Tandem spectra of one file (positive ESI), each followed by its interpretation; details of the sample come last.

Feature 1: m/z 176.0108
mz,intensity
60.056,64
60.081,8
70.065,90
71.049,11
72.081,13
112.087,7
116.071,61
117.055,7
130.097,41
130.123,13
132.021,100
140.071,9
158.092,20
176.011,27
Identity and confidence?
Precursor loses CO2 to 132.021. Small ions: 71.049 C4H7O+. No confident formula. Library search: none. It comes off at 0.3 min.

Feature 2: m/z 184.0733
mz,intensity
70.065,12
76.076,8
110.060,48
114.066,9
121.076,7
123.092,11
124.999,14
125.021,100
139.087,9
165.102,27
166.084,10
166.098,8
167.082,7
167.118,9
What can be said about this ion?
Tentative composition C7H15KNO2+. This ion alone may not settle the call. It comes off at 0.3 min.

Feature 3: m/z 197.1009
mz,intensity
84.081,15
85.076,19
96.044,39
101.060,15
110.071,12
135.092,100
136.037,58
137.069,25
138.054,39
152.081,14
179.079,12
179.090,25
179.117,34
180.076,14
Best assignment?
Precursor loses H2O to 179.090. The ion is C6H14N4NaO2+. This scan alone may not settle the call. It comes off at 0.3 min.

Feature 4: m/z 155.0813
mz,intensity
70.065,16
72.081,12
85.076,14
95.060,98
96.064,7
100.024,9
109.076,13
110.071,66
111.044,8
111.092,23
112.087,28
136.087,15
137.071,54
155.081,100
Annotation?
Precursor loses H2O to 137.071, CO2 to 111.092, CH2O2 to 109.076, C2H4O2 to 95.060. Likely formula C7H10N2O2 ([M+H]+, ion C7H11N2O2+). This scan alone may not settle the call. Confidence 0.76. It comes off at 0.3 min.

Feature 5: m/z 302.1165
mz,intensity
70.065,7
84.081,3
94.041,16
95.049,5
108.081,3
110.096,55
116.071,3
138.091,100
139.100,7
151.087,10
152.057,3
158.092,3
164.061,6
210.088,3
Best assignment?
Small ions: 151.087 C8H11N2O+, 138.091 C8H12NO+, 110.096 C7H12N+. Candidate ion formulas, none certain: C12H20N3O4S+ 0.49; C20H16NO2+ 0.46. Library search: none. It comes off at 0.4 min.

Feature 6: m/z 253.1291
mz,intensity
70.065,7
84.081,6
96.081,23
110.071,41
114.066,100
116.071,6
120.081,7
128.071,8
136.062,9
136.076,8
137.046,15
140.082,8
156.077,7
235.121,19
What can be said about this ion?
Assigned ions: 114.066 C4H8N3O+, 110.071 C5H8N3+, 96.081 C6H10N+. [M+H]+ of C11H16N4O3; a weak lead is Histidylproline, NC(Cc1c[nH]cn1)C(=O)N1CCCC1C(=O)O or something close to it. Class: Carboxylic acids and derivatives. Confidence 0.58. It comes off at 0.4 min.
Ranked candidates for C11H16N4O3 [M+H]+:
Histidylproline, NC(Cc1c[nH]cn1)C(=O)N1CCCC1C(=O)O, p=0.37
Pro-His, O=C(O)C(Cc1cnc[nH]1)NC(=O)C1CCCN1, p=0.09
something else, p=0.54

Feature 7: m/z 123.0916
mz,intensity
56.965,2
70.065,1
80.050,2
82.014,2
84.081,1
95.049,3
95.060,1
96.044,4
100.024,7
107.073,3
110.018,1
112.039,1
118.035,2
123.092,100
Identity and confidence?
Precursor loses C2H4 to 95.060. Likely formula C7H10N2 ([M+H]+, ion C7H11N2+). It comes off at 0.4 min.

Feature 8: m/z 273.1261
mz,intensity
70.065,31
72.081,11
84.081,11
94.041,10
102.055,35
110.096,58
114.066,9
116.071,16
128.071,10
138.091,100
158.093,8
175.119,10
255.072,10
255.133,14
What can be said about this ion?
Main product ions: 138.091 C8H12NO+, 116.071 C5H10NO2+, 110.096 C7H12N+, 102.055 C4H8NO2+, 84.081 C5H10N+, 70.065 C4H8N+. Tentative composition C12H21N2O3S+. Confidence 0.61. It comes off at 0.4 min.

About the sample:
Organism or sample type: Homo sapiens
Acquired on: Q Exactive
Study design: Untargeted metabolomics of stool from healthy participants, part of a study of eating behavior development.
Material: stool
Method: C18 RP-UHPLC, Q Exactive, positive mode
Extract: ethanol-water (9:1)
Clinical group: healthy
Dataset: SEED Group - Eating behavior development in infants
Keywords: Metabolomics
Repository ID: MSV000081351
